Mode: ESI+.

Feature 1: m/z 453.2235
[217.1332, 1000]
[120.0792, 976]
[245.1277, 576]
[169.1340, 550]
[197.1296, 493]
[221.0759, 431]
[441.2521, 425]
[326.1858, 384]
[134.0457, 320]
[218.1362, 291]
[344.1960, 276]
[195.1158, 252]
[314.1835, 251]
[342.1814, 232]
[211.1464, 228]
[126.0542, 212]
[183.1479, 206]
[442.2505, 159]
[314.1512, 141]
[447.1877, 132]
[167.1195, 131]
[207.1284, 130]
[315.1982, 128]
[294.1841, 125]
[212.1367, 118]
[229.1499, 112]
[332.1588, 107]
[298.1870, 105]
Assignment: Low-mass fragments fit 169.1340 C9H17N2O+. Retention 3.9 min.

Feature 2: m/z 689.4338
[229.1544, 1000] C11H21N2O3+
[251.1499, 578]
[223.1552, 389] C11H19N4O+
[689.4332, 322] precursor
[439.2910, 220]
[461.2860, 184] C23H37N6O4+
[230.1576, 137]
[211.1440, 132] C11H19N2O2+
[364.2347, 124]
[183.1491, 117] C10H19N2O+
[110.0703, 112] C5H8N3+
[252.1541, 77]
[178.1340, 62] C10H16N3+
[224.1569, 49]
[433.2940, 47]
[462.2913, 47]
[234.1252, 41]
[324.2300, 39]
[326.2104, 38]
[342.2397, 37]
[440.2935, 32]
[376.1976, 30]
[319.2137, 23]
[574.3654, 23]
Assignment: Tentatively CC(C)CC(NC(=O)C1CCCN1C(=O)C(CC(C)C)NC(=O)C1CCCN1C(=O)C(CC(C)C)NC(=O)C(N)Cc1cnc[nH]1)C(=O)O or a related isomer (C34H56N8O7, [M+H]+). Retention 3.8 min.
Chance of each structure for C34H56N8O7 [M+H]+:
- CC(C)CC(NC(=O)C1CCCN1C(=O)C(CC(C)C)NC(=O)C1CCCN1C(=O)C(CC(C)C)NC(=O)C(N)Cc1cnc[nH]1)C(=O)O 0.31
- CC(C)CC(N)C(=O)NC(Cc1cnc[nH]1)C(=O)NC(CC(C)C)C(=O)N1CCCC1C(=O)NC(CC(C)C)C(=O)N1CCCC1C(=O)O 0.04
- not listed 0.65

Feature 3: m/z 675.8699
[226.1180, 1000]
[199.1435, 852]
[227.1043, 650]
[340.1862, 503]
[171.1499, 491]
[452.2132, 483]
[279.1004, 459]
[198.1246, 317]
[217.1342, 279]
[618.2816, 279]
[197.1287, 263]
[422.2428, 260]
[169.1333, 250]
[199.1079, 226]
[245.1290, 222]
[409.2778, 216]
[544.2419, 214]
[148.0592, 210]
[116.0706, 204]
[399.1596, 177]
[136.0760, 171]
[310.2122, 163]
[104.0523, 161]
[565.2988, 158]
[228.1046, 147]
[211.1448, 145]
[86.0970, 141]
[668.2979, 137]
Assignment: Low-mass fragments fit 171.1499 C9H19N2O+, 136.0760 C8H10NO+, 116.0706 C5H10NO2+, 86.0970 C5H12N+. Often a marker: 136.0760 (tyrosine immonium); isomers are possible. Retention 4.0 min.

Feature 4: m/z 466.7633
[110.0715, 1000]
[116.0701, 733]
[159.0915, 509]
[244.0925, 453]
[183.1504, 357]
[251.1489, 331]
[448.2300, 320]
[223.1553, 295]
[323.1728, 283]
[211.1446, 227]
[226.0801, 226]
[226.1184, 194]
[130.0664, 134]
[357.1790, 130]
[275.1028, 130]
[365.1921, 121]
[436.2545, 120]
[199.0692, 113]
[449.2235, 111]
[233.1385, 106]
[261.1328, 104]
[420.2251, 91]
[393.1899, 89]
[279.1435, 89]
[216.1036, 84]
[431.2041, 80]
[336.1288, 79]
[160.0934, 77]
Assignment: Low-mass fragments fit 159.0915 C10H11N2+, 116.0701 C5H10NO2+. Often a marker: 159.0915 (tryptophan immonium); isomers are possible. Retention 3.8 min.

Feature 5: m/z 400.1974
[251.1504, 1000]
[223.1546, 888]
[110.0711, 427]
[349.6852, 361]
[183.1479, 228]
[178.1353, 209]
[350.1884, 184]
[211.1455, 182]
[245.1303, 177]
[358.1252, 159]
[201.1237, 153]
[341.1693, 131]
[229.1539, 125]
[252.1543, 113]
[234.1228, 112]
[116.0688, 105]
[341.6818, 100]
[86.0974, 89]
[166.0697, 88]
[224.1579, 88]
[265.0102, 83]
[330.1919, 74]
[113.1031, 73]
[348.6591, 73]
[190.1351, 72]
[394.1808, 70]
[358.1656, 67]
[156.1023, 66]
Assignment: Low-mass fragments fit 156.1023 C8H14NO2+, 110.0711 C5H8N3+. Often a marker: 110.0711 (histidine immonium); isomers are possible. Retention 4.1 min.

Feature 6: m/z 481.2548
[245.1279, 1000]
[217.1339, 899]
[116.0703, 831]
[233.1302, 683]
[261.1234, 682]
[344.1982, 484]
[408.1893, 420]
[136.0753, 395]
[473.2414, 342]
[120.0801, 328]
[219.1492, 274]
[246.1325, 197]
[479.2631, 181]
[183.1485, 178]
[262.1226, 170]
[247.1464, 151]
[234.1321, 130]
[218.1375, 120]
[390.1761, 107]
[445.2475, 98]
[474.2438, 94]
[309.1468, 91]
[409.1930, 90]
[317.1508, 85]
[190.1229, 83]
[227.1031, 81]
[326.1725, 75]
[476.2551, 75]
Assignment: Low-mass fragments fit 120.0801 C8H10N+, 116.0703 C5H10NO2+. Often a marker: 120.0801 (phenylalanine immonium); isomers are possible. Retention 4.0 min.

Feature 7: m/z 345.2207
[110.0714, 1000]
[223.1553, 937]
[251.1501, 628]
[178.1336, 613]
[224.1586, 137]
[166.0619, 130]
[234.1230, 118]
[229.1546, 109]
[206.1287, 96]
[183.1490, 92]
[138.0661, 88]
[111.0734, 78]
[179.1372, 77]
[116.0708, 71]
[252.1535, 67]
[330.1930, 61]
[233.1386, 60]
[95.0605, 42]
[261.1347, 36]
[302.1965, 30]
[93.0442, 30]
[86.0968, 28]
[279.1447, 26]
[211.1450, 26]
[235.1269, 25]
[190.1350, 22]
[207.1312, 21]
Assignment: Reads as magnesium adduct ion (MgC13H34N2O5Na+). Retention 3.7 min.

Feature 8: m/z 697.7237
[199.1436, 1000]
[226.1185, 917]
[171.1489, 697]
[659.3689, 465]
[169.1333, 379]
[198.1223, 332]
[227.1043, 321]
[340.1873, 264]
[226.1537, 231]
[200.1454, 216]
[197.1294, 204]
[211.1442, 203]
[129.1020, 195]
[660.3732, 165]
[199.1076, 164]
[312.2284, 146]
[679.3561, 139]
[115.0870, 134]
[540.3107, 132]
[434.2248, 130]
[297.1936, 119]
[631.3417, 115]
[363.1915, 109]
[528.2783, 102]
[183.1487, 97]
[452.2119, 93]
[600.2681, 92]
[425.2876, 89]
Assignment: Low-mass fragments fit 115.0870 C5H11N2O+. Retention 3.7 min.

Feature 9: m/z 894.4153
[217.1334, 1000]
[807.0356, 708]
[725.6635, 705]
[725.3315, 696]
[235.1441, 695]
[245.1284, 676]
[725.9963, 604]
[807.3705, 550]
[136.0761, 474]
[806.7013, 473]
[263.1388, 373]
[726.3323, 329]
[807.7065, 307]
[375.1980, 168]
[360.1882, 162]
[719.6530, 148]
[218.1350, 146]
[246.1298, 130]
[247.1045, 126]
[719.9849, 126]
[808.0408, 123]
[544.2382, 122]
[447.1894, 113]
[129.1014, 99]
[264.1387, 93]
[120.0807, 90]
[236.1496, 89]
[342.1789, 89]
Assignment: Low-mass fragments fit 136.0761 C8H10NO+, 120.0807 C8H10N+. Often a marker: 136.0761 (tyrosine immonium); isomers are possible. Retention 3.9 min.

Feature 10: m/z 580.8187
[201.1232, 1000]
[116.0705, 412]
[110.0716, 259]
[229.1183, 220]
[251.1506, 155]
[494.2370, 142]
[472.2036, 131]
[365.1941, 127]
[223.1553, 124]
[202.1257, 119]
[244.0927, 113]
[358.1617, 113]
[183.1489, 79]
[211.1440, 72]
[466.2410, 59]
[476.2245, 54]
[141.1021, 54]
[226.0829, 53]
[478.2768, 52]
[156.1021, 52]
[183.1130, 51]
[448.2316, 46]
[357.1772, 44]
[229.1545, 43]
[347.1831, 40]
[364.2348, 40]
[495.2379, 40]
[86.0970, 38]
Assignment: Low-mass fragments fit 156.1021 C8H14NO2+, 116.0705 C5H10NO2+. Retention 4.1 min.

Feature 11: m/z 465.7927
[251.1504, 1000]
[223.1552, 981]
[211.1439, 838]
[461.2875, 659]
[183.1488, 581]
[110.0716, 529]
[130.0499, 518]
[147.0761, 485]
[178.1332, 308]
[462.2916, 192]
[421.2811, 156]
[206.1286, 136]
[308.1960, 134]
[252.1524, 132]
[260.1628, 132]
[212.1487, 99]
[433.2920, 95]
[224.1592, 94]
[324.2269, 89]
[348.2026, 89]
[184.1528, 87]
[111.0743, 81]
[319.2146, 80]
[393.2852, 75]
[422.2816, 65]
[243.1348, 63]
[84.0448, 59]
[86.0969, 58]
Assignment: Low-mass fragments fit 147.0761 C5H11N2O3+, 130.0499 C5H8NO3+, 86.0969 C5H12N+, 84.0448 C4H6NO+. Retention 3.9 min.

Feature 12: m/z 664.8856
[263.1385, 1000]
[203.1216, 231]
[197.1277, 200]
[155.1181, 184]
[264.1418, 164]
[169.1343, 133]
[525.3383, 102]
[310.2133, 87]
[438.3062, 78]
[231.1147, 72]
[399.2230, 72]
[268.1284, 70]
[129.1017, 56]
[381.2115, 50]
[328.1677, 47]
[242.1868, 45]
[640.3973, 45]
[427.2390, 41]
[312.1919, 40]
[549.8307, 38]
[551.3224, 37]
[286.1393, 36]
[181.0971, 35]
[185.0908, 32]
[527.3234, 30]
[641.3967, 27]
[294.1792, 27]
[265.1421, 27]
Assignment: Low-mass fragments fit 169.1343 C9H17N2O+, 155.1181 C8H15N2O+. Retention 4.0 min.

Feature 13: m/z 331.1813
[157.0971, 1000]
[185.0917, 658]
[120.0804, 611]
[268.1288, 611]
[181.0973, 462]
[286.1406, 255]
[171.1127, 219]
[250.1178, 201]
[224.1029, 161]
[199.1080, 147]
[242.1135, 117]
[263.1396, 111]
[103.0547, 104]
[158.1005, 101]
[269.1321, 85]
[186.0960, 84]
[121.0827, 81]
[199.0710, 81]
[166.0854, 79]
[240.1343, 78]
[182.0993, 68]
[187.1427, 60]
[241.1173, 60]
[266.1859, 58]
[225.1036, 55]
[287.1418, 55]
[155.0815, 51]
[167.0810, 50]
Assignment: Low-mass fragments fit 155.0815 C7H11N2O2+, 120.0804 C8H10N+, 103.0547 C8H7+. Often a marker: 120.0804 (phenylalanine immonium); isomers are possible. Retention 3.7 min.

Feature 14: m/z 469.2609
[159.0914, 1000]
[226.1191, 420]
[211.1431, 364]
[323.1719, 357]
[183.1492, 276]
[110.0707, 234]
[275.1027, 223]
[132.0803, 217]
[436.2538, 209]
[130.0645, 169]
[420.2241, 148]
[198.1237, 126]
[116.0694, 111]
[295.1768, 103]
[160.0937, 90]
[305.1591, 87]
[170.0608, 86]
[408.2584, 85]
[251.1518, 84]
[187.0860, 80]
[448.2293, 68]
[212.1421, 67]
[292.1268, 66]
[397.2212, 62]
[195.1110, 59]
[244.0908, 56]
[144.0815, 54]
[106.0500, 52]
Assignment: Low-mass fragments fit 159.0914 C10H11N2+, 144.0815 C10H10N+, 132.0803 C9H10N+, 130.0645 C9H8N+, 110.0707 C5H8N3+, 106.0500 C3H8NO3+. Often a marker: 159.0914 (tryptophan immonium), 130.0645 (indole methylene), 110.0707 (histidine immonium); isomers are possible. Retention 3.7 min.

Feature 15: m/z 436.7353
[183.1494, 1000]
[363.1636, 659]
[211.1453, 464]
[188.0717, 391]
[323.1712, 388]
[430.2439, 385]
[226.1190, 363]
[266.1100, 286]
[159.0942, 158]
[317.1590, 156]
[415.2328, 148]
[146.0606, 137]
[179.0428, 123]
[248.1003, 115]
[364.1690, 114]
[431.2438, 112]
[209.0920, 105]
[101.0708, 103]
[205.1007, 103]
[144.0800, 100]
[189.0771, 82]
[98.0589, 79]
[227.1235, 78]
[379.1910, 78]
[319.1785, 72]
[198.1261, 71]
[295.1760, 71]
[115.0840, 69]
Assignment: Low-mass fragments fit 144.0800 C10H10N+, 101.0708 C4H9N2O+. Retention 3.9 min.

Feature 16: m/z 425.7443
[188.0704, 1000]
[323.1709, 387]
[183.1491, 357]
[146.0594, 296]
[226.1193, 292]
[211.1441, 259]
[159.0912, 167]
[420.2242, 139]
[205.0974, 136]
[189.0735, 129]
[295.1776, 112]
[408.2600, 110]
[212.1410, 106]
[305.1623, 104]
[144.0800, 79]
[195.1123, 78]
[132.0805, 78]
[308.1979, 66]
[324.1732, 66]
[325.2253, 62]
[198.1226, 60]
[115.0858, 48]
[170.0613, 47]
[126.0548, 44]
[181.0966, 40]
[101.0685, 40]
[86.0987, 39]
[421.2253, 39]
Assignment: Low-mass fragments fit 159.0912 C10H11N2+, 144.0800 C10H10N+, 132.0805 C9H10N+. Often a marker: 159.0912 (tryptophan immonium); isomers are possible. Retention 3.8 min.

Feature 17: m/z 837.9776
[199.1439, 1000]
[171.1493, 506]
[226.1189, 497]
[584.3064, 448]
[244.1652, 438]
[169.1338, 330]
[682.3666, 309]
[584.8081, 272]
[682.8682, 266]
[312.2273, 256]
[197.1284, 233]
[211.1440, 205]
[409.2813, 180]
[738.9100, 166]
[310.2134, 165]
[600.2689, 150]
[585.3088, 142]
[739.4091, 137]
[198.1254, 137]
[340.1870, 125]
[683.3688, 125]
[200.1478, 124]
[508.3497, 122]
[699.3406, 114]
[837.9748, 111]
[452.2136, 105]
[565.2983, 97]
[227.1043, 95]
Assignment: Low-mass fragments fit 171.1493 C9H19N2O+, 169.1338 C9H17N2O+. Retention 3.9 min.

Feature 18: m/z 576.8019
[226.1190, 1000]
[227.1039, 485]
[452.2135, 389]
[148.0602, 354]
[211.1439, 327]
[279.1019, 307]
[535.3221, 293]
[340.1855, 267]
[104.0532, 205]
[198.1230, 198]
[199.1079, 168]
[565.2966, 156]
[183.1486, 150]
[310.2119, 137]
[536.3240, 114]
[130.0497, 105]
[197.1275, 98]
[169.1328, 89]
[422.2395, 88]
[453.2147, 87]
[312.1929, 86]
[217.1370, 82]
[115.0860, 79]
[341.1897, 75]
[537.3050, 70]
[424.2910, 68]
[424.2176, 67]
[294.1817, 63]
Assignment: Low-mass fragments fit 130.0497 C5H8NO3+, 115.0860 C5H11N2O+. Retention 3.7 min.

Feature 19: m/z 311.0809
[156.0765, 1000] C6H10N3O2+
[108.0443, 399] C6H6NO+
[156.0112, 306] C6H6NO2S+
[245.1037, 172] C12H13N4O2+ (H2O2S lost)
[311.0801, 142] precursor
[173.0584, 129] C9H7N3O+•
[218.0220, 121] C6H8N3O4S+ (C6H7N lost)
[154.0611, 117] C6H8N3O2+
[92.0498, 91] C6H6N+
[141.0511, 79]
[157.0790, 73]
[155.0685, 72]
[230.0789, 67]
[109.0470, 34]
[236.0339, 31]
[127.0495, 30]
[157.0474, 29]
[110.0585, 29]
[246.1054, 25]
[158.0083, 20]
Assignment: Likely Sulfadimethoxine, COc1cc(NS(=O)(=O)c2ccc(N)cc2)nc(OC)n1 (C12H14N4O4S, [M+H]+). Likely class: Benzene and substituted derivatives. Retention 3.9 min.
Chance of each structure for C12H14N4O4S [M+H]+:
- Sulfadimethoxine, COc1cc(NS(=O)(=O)c2ccc(N)cc2)nc(OC)n1 0.78
- sulphamoprine, COc1cc(OC)nc(NS(=O)(=O)c2ccc(N)cc2)n1 0.09
- Sulfadoxine, COc1ncnc(NS(=O)(=O)c2ccc(N)cc2)c1OC 0.05
- not listed 0.08

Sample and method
Organism: Homo sapiens
Acquired on: maXis
Material: breast milk
Extract: methanol-water (4:1)
Clinical group: healthy
Method: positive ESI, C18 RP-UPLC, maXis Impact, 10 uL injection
Keywords: breast milk, GNPS, SEED CMI
